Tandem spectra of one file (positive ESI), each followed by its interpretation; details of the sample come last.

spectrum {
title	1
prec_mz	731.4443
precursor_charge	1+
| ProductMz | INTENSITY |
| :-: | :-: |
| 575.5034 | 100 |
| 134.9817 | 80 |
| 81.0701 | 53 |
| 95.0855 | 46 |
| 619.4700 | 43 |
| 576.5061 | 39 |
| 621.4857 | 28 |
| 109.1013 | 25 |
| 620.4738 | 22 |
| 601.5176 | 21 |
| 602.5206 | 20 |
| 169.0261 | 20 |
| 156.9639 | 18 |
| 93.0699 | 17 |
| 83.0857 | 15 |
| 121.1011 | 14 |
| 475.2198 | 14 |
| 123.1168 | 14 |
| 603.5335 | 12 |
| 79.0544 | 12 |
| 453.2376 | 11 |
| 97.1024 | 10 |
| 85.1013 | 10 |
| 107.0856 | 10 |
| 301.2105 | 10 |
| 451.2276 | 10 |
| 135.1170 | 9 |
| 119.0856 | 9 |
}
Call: Small ions: 135.1170 C10H15+, 123.1168 C9H15+, 121.1011 C9H13+, 119.0856 C9H11+, 109.1013 C8H13+, 107.0856 C8H11+, 95.0855 C7H11+, 93.0699 C7H9+, 85.1013 C6H13+, 83.0857 C6H11+, 81.0701 C6H9+, 79.0544 C6H7+. Formula: undetermined. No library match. Elutes at 6.4 min.

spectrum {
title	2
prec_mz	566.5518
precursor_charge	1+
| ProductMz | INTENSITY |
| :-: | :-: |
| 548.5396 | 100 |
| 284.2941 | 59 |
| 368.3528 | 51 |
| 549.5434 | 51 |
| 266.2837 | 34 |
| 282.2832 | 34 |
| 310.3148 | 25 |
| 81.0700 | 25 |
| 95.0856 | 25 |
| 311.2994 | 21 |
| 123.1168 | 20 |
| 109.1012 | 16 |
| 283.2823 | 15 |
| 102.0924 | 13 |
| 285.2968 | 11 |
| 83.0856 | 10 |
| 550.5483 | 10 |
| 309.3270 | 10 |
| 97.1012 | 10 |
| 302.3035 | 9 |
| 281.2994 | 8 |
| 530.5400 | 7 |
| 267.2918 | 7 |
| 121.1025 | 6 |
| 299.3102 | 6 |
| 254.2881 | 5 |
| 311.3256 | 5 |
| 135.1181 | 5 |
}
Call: Tentatively the lipid Cer 36:1;O2 (C36H71NO3, [M+H]+). Estimated probability 0.54. Elutes at 6.4 min.
Peak formulas, by exact mass: 81.0700 C6H9+ | 83.0856 C6H11+ | 95.0856 C7H11+ | 97.1012 C7H13+ | 109.1012 C8H13+ | 123.1168 C9H15+ | 266.2837 C18H36N+ | 284.2941 C18H38NO+ | 368.3528 C23H46NO2+ | 548.5396 C36H70NO2+ (loss of H2O)

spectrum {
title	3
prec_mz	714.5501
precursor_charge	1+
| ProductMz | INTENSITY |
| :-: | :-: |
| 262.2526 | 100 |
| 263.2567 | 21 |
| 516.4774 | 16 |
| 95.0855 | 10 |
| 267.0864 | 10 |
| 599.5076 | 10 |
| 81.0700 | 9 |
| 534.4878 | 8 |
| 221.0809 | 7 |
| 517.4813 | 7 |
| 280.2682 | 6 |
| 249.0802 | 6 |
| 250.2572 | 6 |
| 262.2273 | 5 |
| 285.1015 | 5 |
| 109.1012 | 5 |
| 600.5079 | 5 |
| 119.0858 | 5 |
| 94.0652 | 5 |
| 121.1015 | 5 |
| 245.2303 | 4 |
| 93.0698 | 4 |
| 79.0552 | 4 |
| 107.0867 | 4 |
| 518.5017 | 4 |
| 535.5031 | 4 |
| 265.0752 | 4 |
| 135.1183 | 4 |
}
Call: Tentatively the lipid HexCer 34:2;O3 (C40H75NO9, [M+H]+). Estimated probability 0.58. Elutes at 6.4 min.
Peak formulas, by exact mass: 81.0700 C6H9+ | 93.0698 C7H9+ | 94.0652 C6H8N+ | 95.0855 C7H11+ | 109.1012 C8H13+ | 119.0858 C9H11+ | 121.1015 C9H13+ | 221.0809 C12H13O4+ | 262.2526 C18H32N+ | 267.0864 C13H15O6+ | 516.4774 C34H62NO2+ | 534.4878 C34H64NO3+

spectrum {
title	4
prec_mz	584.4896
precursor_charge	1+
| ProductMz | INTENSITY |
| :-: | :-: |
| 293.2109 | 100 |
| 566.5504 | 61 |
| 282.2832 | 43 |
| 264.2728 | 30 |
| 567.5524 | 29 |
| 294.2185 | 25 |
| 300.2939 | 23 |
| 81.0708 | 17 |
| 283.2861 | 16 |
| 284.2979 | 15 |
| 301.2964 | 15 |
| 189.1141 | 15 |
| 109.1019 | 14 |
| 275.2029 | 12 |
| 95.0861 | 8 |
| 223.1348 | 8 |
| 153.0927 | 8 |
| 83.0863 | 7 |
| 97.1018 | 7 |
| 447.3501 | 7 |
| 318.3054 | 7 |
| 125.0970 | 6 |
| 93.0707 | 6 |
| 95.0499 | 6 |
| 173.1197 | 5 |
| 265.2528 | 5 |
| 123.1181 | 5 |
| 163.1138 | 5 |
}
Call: Tentative composition C34H66NO6+. Elutes at 6.4 min.

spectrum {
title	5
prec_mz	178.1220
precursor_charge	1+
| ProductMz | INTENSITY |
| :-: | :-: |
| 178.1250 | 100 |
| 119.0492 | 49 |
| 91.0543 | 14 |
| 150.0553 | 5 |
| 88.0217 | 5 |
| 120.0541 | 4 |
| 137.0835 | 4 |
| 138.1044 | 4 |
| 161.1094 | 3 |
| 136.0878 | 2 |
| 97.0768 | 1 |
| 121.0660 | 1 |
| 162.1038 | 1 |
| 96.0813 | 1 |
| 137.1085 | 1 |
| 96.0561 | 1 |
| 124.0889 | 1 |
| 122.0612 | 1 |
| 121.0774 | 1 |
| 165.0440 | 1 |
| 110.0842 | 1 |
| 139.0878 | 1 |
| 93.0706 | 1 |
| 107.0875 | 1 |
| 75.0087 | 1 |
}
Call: Neutral losses: C3H9N to 119.0492. Small ions: 91.0543 C7H7+. Commonly read as 91.0543 (benzyl or tropylium), though other structures fit. Formula candidates: C11H16NO+ (57% of fragment height). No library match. Elutes at 6.4 min.

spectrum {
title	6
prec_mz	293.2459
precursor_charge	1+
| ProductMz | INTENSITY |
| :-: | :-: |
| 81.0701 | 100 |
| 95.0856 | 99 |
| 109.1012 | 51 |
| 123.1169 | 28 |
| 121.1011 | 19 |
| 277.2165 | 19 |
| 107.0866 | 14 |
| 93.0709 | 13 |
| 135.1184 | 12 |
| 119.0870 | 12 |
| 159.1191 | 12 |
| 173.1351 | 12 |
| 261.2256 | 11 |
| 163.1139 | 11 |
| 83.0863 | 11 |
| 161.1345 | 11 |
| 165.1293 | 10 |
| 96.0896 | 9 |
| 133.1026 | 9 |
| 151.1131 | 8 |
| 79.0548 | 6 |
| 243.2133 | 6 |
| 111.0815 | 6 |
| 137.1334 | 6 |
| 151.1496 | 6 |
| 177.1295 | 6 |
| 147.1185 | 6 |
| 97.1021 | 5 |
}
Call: Tentatively the lipid FA 18:3 methyl ester (C19H32O2, [M+H]+). Estimated probability 0.53. Elutes at 6.4 min.
Peak formulas, by exact mass: 79.0548 C6H7+ | 81.0701 C6H9+ | 83.0863 C6H11+ | 93.0709 C7H9+ | 95.0856 C7H11+ | 97.1021 C7H13+ | 107.0866 C8H11+ | 109.1012 C8H13+ | 121.1011 C9H13+ | 123.1169 C9H15+ | 137.1334 C10H17+ | 277.2165 C18H29O2+ (loss of CH4)

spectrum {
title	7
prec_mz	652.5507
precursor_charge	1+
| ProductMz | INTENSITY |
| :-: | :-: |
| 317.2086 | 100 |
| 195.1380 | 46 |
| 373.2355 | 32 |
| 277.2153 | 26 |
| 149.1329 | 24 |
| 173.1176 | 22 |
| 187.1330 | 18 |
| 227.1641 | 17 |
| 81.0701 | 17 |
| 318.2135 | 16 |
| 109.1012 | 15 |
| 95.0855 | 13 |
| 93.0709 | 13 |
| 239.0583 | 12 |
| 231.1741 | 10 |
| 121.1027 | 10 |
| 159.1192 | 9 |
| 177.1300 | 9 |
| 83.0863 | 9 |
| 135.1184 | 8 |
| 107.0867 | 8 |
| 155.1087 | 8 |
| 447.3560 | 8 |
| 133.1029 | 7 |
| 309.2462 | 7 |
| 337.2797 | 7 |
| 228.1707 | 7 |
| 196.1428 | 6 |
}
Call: Tentative composition C39H74NO6+. This scan alone may not settle the call. Estimated probability 0.75. Elutes at 6.4 min.
Peak formulas, by exact mass: 81.0701 C6H9+ | 83.0863 C6H11+ | 93.0709 C7H9+ | 95.0855 C7H11+ | 109.1012 C8H13+ | 149.1329 C11H17+ | 173.1176 C9H17O3+ | 187.1330 C10H19O3+ | 195.1380 C12H19O2+ | 227.1641 C13H23O3+ | 231.1741 C16H23O+ | 277.2153 C18H29O2+

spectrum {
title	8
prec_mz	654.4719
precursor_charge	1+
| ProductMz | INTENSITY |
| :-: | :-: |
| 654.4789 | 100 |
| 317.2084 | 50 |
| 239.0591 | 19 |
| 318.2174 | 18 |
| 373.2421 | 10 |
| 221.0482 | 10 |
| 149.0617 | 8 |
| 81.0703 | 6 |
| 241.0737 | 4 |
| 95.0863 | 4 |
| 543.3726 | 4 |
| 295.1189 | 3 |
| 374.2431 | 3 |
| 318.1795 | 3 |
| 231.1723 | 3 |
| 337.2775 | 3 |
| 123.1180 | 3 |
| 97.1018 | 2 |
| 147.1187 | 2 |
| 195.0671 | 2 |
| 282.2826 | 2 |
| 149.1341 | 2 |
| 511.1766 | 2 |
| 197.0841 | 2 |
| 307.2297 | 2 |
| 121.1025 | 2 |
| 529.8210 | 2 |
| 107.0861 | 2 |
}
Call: Small ions: 95.0863 C7H11+, 81.0703 C6H9+. Formula: undetermined. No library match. Elutes at 6.5 min.

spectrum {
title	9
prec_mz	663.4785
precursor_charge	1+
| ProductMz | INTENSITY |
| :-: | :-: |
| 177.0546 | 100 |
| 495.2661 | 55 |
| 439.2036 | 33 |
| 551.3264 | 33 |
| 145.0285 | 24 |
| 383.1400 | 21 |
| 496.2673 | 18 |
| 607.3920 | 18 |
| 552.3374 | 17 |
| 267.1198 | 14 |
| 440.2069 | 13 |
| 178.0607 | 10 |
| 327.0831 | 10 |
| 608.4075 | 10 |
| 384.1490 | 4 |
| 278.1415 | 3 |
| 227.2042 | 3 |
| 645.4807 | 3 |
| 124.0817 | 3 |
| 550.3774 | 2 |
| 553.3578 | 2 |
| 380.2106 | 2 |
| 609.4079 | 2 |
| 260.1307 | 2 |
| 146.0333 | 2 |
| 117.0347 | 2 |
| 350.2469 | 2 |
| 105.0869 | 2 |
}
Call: Tentative composition C39H67O8+. This scan alone may not settle the call. Some main peaks are unassigned, so the spectrum may be mixed. Elutes at 6.5 min.

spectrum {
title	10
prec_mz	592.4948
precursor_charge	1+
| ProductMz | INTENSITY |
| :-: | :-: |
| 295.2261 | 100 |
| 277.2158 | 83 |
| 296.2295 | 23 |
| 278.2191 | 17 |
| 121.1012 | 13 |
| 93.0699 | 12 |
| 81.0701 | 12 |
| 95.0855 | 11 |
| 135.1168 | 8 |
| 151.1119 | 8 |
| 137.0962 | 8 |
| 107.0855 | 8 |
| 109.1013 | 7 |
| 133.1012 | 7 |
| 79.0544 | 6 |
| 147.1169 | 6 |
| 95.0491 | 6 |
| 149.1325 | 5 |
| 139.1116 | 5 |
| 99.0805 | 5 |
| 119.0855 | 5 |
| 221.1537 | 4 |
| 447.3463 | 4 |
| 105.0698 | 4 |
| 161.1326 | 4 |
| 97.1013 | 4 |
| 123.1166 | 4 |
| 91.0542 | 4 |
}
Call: C36H66NO5+; most likely C36H62O5 as [M+NH4]+. No structure assigned. Estimated probability 0.85. Elutes at 6.5 min.
Peak formulas, by exact mass: 79.0544 C6H7+ | 81.0701 C6H9+ | 93.0699 C7H9+ | 95.0491 C6H7O+ | 95.0855 C7H11+ | 99.0805 C6H11O+ | 105.0698 C8H9+ | 107.0855 C8H11+ | 109.1013 C8H13+ | 119.0855 C9H11+ | 121.1012 C9H13+ | 133.1012 C10H13+ | 135.1168 C10H15+ | 137.0962 C9H13O+ | 139.1116 C9H15O+ | 147.1169 C11H15+ | 149.1325 C11H17+ | 151.1119 C10H15O+ | 221.1537 C14H21O2+ | 277.2158 C18H29O2+ | 295.2261 C18H31O3+ | 447.3463 C28H47O4+

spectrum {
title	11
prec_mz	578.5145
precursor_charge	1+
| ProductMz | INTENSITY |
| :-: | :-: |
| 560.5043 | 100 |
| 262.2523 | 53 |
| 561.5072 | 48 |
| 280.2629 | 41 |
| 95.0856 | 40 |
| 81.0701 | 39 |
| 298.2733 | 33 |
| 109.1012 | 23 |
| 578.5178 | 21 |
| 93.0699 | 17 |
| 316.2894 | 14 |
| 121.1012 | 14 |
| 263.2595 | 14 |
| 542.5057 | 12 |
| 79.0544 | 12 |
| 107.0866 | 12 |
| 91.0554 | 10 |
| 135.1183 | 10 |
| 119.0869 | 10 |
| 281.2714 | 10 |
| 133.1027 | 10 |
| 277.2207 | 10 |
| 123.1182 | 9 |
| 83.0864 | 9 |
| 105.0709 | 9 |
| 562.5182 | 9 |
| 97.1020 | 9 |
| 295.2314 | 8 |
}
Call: C36H68NO4+; most likely C36H67NO4 as [M+H]+. No structure assigned. Estimated probability 0.95. Elutes at 6.5 min.
Peak formulas, by exact mass: 79.0544 C6H7+ | 81.0701 C6H9+ | 83.0864 C6H11+ | 93.0699 C7H9+ | 95.0856 C7H11+ | 97.1020 C7H13+ | 105.0709 C8H9+ | 107.0866 C8H11+ | 109.1012 C8H13+ | 121.1012 C9H13+ | 262.2523 C18H32N+ | 280.2629 C18H34NO+ | 298.2733 C18H36NO2+ | 560.5043 C36H66NO3+ (loss of H2O) | 578.5178 C36H68NO4+ (precursor)

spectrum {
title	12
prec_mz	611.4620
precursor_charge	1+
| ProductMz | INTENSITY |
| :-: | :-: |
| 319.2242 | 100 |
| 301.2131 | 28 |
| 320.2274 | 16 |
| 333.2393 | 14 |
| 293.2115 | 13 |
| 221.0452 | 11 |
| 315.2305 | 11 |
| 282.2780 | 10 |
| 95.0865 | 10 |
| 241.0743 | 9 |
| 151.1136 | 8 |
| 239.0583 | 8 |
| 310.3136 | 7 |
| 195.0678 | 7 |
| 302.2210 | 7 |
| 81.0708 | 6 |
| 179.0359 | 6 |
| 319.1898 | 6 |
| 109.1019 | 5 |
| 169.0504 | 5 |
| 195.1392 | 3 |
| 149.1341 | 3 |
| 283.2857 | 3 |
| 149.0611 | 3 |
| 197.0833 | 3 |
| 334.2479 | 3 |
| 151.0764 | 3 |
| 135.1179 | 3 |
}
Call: Tentative composition C37H64NaO5+. This scan alone may not settle the call. Estimated probability 0.69. Elutes at 6.5 min.
Peak formulas, by exact mass: 81.0708 C6H9+ | 95.0865 C7H11+ | 109.1019 C8H13+ | 169.0504 C8H9O4+ | 293.2115 C18H29O3+ | 301.2131 C18H30NaO2+ | 319.2242 C18H32NaO3+ | 333.2393 C19H34NaO3+

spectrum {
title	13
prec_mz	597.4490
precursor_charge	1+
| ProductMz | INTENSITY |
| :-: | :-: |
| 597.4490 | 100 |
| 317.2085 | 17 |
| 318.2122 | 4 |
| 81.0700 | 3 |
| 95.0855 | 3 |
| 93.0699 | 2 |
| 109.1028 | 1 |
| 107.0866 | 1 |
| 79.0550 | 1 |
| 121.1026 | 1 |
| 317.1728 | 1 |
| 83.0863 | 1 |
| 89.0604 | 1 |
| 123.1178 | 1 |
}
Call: Tentative composition C36H62NaO5+. Estimated probability 0.51. Elutes at 6.5 min.
Peak formulas, by exact mass: 79.0550 C6H7+ | 81.0700 C6H9+ | 93.0699 C7H9+ | 95.0855 C7H11+ | 317.1728 C17H26NaO4+ | 317.2085 C18H30NaO3+ | 597.4490 C36H62NaO5+ (precursor)
Structure candidates for C36H62O5 [M+Na]+, most likely first: 0.18 CCCCCC=CCC=CCCCCCCCC(=O)OOOC(=O)CCCCCCCC=CCC=CCCCCC | 0.05 CCC=CCC=CCC(O)CCCCCCCCC(=O)OC(CC=CCC=CCC)CCCCCCCCC(=O)O | 0.77 something else

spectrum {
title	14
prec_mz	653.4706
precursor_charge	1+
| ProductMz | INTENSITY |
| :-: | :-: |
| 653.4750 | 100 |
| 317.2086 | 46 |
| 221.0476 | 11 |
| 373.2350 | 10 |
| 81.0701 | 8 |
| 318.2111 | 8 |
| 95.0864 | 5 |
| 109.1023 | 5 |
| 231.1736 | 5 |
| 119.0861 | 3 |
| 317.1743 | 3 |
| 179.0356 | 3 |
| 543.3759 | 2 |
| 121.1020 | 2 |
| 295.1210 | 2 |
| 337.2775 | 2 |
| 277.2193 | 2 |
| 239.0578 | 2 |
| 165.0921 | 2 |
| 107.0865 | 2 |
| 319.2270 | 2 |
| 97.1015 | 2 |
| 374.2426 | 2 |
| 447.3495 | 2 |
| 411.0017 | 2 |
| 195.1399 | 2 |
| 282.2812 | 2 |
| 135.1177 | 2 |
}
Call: Small ions: 121.1020 C9H13+, 119.0861 C9H11+, 95.0864 C7H11+, 81.0701 C6H9+. Formula: undetermined. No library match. Elutes at 6.5 min.

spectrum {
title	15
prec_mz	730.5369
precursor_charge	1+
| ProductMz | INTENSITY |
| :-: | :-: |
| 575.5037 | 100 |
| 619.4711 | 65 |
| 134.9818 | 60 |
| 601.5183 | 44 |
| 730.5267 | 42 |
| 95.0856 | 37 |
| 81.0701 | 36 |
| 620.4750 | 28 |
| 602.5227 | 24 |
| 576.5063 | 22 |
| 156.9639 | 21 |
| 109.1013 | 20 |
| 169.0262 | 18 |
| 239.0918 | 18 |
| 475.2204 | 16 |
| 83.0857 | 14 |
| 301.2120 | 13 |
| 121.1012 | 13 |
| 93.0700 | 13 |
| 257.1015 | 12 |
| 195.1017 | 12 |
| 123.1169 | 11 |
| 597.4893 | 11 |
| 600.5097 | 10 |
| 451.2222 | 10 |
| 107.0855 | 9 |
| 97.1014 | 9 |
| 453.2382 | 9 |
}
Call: Composition C40H77NO8P+; not identified further. Class: Glycerophospholipids. This scan alone may not settle the call. Estimated probability 0.91. Elutes at 6.5 min.
Peak formulas, by exact mass: 81.0701 C6H9+ | 83.0857 C6H11+ | 93.0700 C7H9+ | 95.0856 C7H11+ | 97.1014 C7H13+ | 107.0855 C8H11+ | 109.1013 C8H13+ | 121.1012 C9H13+ | 123.1169 C9H15+ | 169.0262 C4H10O5P+ | 195.1017 C11H15O3+ | 239.0918 C12H15O5+ | 575.5037 C37H67O4+ | 597.4893 C39H65O4+ | 600.5097 C35H71NO4P+ | 601.5183 C39H69O4+ | 619.4711 C34H68O7P+

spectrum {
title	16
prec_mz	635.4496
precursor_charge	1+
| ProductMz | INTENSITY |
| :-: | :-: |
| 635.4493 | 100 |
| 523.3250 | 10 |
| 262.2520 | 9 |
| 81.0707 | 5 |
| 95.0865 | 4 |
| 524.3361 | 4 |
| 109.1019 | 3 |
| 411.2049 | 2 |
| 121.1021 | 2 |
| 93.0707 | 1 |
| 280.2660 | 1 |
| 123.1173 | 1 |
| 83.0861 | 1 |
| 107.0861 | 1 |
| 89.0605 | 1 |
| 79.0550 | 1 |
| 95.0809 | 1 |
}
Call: Tentative composition C35H64NaO8+. Estimated probability 0.58. Elutes at 6.5 min.
Peak formulas, by exact mass: 79.0550 C6H7+ | 81.0707 C6H9+ | 83.0861 C6H11+ | 93.0707 C7H9+ | 95.0865 C7H11+ | 107.0861 C8H11+ | 109.1019 C8H13+ | 121.1021 C9H13+ | 123.1173 C9H15+ | 523.3250 C27H48NaO8+ | 635.4493 C35H64NaO8+ (precursor)

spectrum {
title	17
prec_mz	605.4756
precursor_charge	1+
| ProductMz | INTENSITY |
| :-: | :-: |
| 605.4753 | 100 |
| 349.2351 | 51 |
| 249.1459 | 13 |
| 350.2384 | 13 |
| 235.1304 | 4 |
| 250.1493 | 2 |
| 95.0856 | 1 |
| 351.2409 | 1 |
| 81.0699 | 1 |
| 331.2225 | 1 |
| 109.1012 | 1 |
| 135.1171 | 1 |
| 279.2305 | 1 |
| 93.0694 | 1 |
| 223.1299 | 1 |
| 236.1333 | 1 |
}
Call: Tentative composition C35H66NaO6+. Estimated probability 0.62. Elutes at 6.5 min.
Peak formulas, by exact mass: 235.1304 C12H20NaO3+ | 249.1459 C13H22NaO3+ | 349.2351 C19H34NaO4+ | 605.4753 C35H66NaO6+ (precursor)

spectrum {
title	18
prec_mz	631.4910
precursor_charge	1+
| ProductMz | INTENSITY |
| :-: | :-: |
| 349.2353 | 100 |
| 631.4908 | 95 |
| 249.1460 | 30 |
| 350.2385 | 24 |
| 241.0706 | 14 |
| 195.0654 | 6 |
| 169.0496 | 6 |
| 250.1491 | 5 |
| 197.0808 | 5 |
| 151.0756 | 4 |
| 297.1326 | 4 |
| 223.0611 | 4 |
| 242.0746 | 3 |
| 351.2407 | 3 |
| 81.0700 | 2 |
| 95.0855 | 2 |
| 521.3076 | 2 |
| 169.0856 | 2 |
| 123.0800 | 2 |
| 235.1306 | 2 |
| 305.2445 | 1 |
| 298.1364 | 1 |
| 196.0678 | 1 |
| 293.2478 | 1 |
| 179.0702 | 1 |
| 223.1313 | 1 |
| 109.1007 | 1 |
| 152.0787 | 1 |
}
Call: Tentative composition C37H68NaO6+. Elutes at 6.5 min.
Peak formulas, by exact mass: 151.0756 C9H11O2+ | 169.0496 C8H9O4+ | 195.0654 C10H11O4+ | 197.0808 C10H13O4+ | 249.1460 C13H22NaO3+ | 349.2353 C19H34NaO4+ | 631.4908 C37H68NaO6+ (precursor)

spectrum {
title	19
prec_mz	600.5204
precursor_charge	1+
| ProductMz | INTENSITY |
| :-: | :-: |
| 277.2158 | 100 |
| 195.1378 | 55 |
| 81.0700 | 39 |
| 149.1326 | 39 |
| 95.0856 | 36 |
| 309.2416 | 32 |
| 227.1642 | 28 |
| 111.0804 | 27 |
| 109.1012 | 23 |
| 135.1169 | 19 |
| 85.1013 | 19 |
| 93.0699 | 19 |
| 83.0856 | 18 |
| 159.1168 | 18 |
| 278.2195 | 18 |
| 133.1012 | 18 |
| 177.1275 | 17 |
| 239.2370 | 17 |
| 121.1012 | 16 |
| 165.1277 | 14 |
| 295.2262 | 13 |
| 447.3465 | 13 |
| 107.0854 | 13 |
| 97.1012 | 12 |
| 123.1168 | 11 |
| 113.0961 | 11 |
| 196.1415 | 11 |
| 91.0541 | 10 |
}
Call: Tentative composition C35H70NO6+. Estimated probability 0.59. Elutes at 6.5 min.
Peak formulas, by exact mass: 81.0700 C6H9+ | 83.0856 C6H11+ | 85.1013 C6H13+ | 91.0541 C7H7+ | 93.0699 C7H9+ | 95.0856 C7H11+ | 97.1012 C7H13+ | 107.0854 C8H11+ | 109.1012 C8H13+ | 111.0804 C7H11O+ | 113.0961 C7H13O+ | 121.1012 C9H13+ | 123.1168 C9H15+ | 133.1012 C10H13+ | 135.1169 C10H15+ | 149.1326 C11H17+ | 159.1168 C12H15+ | 165.1277 C11H17O+ | 177.1275 C12H17O+ | 195.1378 C12H19O2+ | 227.1642 C13H23O3+ | 239.2370 C16H31O+ | 277.2158 C18H29O2+ | 295.2262 C18H31O3+ | 309.2416 C19H33O3+

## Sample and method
Organism or sample type: Zea mays with Bacillus subtilis
MS platform: Q-Exactive
Study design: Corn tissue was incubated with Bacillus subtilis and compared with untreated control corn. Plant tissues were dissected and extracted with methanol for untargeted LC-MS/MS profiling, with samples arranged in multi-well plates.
Preparation in this study: Plant tissue dissected and extracted with methanol; untargeted LC-MS/MS on a Q-Exactive.
Sample: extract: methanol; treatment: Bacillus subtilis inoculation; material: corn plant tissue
Project: Corn-Bacillus Interaction V
Keywords: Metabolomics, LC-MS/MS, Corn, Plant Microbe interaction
